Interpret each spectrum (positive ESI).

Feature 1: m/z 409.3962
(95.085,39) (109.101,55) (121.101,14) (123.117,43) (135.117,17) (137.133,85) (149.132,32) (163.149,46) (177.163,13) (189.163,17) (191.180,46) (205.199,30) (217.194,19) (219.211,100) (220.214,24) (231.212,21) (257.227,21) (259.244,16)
Small ions: 163.149 C12H19+, 137.133 C10H17+, 123.117 C9H15+. Formula: undetermined. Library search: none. Retention 694 s.

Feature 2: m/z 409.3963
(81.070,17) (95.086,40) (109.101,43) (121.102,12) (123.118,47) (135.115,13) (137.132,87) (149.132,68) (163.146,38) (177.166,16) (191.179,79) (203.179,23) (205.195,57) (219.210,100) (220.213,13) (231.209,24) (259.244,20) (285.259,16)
Small ions: 123.118 C9H15+, 81.070 C6H9+. Formula: undetermined. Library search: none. Retention 696 s.

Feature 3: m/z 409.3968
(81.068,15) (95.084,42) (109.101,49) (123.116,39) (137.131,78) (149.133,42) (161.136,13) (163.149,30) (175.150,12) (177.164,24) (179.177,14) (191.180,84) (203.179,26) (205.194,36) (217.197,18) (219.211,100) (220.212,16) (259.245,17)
Small ions: 163.149 C12H19+, 149.133 C11H17+. Formula: undetermined. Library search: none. Retention 697 s.

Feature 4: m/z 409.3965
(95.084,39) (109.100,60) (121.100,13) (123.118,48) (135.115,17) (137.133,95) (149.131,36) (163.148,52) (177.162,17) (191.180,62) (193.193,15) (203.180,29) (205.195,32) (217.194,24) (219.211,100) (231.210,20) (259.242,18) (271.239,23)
Small ions: 163.148 C12H19+, 123.118 C9H15+. Formula: undetermined. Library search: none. Retention 698 s.

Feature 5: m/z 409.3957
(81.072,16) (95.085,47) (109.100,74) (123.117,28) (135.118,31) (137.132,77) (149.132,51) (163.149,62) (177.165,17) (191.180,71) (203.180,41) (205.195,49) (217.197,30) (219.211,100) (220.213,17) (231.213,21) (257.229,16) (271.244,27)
Small ions: 163.149 C12H19+, 135.118 C10H15+. Formula: undetermined. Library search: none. Retention 699 s.

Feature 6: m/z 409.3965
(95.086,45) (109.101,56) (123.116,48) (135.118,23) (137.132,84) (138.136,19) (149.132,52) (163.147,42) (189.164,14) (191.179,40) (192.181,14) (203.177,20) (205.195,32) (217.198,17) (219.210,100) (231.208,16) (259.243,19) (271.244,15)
Small ions: 135.118 C10H15+. Formula: undetermined. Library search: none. Retention 700 s.

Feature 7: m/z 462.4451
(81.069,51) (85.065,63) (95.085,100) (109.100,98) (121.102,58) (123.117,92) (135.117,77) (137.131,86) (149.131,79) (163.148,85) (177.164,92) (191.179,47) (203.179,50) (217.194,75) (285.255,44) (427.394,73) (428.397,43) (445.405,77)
Formula: undetermined. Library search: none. Retention 703 s.

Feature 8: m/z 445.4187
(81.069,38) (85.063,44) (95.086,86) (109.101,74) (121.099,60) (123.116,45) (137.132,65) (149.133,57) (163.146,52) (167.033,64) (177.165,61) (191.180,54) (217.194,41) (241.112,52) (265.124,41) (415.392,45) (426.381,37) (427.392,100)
Small ions: 149.133 C11H17+. Formula: undetermined. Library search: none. Retention 703 s.

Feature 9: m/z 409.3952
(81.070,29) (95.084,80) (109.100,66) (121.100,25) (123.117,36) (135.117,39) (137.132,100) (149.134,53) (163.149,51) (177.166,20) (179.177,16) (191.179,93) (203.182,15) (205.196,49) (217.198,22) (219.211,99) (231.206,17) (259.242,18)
Small ions: 163.149 C12H19+, 149.134 C11H17+, 123.117 C9H15+, 81.070 C6H9+. Formula: undetermined. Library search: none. Retention 703 s.

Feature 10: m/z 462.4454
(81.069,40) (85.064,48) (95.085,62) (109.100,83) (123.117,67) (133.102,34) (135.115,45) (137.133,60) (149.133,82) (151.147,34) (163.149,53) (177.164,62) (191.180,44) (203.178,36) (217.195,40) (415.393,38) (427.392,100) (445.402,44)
Small ions: 163.149 C12H19+, 149.133 C11H17+, 137.133 C10H17+, 123.117 C9H15+. Formula: undetermined. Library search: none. Retention 704 s.

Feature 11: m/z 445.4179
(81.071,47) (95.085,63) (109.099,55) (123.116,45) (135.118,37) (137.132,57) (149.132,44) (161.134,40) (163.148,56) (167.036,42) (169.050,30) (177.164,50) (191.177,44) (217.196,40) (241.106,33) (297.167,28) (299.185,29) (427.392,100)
Small ions: 135.118 C10H15+, 81.071 C6H9+. Formula: undetermined. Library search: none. Retention 704 s.

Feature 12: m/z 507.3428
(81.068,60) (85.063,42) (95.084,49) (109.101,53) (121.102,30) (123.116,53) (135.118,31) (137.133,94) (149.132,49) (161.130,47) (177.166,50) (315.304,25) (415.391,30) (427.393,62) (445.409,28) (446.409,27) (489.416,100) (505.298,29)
Small ions: 137.133 C10H17+, 135.118 C10H15+. Formula: undetermined. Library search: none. Retention 704 s.

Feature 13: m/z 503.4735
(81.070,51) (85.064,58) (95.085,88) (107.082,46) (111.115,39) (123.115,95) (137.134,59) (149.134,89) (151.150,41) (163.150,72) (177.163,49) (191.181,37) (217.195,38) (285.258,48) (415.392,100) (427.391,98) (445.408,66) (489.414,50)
Small ions: 163.150 C12H19+, 149.134 C11H17+, 137.134 C10H17+, 111.115 C8H15+, 81.070 C6H9+. Formula: undetermined. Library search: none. Retention 705 s.

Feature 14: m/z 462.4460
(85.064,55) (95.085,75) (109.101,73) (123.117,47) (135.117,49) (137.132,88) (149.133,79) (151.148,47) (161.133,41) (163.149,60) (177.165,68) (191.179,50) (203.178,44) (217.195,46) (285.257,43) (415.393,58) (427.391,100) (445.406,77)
Small ions: 163.149 C12H19+, 149.133 C11H17+, 135.117 C10H15+. Formula: undetermined. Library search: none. Retention 707 s.

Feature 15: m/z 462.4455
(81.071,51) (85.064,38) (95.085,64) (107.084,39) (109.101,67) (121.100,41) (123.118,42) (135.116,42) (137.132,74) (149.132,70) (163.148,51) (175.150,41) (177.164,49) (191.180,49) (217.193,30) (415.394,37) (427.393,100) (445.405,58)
Small ions: 123.118 C9H15+, 81.071 C6H9+. Formula: undetermined. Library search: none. Retention 707 s.

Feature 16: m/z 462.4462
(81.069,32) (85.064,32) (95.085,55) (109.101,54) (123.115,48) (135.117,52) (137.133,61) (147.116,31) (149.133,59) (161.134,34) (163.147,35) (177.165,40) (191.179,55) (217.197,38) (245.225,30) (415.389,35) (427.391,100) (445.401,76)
Small ions: 149.133 C11H17+, 137.133 C10H17+, 135.117 C10H15+. Formula: undetermined. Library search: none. Retention 708 s.

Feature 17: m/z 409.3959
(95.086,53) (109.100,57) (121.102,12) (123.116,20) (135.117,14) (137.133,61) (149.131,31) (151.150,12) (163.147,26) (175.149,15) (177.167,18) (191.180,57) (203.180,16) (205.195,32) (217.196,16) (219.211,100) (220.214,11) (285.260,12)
Small ions: 151.150 C11H19+. Formula: undetermined. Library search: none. Retention 708 s.

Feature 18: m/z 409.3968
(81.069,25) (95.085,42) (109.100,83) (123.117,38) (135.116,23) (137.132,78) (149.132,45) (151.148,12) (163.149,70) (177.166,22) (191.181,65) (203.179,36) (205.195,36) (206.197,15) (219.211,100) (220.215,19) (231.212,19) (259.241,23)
Small ions: 163.149 C12H19+, 123.117 C9H15+. Formula: undetermined. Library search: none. Retention 709 s.

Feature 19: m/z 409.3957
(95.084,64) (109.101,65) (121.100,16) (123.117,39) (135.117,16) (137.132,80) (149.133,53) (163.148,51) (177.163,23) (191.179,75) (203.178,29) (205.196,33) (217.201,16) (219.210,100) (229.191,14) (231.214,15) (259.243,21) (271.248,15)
Small ions: 149.133 C11H17+, 135.117 C10H15+. Formula: undetermined. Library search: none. Retention 710 s.

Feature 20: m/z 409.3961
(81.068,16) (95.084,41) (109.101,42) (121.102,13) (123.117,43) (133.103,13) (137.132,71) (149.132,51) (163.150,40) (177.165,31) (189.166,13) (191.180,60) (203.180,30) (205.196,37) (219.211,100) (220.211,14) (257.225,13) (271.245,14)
Formula: undetermined. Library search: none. Retention 711 s.

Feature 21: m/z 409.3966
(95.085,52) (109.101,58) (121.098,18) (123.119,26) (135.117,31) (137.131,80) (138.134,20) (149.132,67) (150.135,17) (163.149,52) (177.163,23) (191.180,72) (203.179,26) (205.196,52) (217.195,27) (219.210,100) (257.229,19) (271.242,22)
Small ions: 163.149 C12H19+, 135.117 C10H15+. Formula: undetermined. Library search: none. Retention 712 s.

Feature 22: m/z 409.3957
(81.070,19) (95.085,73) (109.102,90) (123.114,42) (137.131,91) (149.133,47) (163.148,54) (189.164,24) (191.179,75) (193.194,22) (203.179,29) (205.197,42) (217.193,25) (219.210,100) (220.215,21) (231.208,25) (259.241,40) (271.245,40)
Small ions: 149.133 C11H17+, 109.102 C8H13+, 81.070 C6H9+. Formula: undetermined. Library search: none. Retention 713 s.

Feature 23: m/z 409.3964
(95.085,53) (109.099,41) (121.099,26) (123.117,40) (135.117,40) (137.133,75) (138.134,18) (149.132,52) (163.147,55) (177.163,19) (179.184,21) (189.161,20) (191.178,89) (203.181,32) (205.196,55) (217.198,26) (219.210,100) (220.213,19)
Small ions: 137.133 C10H17+, 135.117 C10H15+, 123.117 C9H15+. Formula: undetermined. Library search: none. Retention 713 s.

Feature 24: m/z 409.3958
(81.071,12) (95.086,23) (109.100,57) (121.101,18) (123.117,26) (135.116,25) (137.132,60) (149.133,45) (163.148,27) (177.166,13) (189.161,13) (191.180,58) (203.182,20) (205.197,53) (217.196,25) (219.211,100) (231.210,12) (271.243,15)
Small ions: 149.133 C11H17+, 95.086 C7H11+, 81.071 C6H9+. Formula: undetermined. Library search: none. Retention 714 s.

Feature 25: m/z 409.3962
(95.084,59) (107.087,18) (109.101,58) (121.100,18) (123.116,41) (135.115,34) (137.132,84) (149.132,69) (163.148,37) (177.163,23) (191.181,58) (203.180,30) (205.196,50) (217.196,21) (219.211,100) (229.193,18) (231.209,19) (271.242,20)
Small ions: 163.148 C12H19+, 107.087 C8H11+. Formula: undetermined. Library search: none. Retention 714 s.

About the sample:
Source given for the study: eudicotyledons
Acquired on: Maxis II q-TOF
Study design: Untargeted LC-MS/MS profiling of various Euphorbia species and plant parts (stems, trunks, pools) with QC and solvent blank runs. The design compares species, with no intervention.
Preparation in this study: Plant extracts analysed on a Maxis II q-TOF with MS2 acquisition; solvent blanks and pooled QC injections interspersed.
Title: Various plant parts
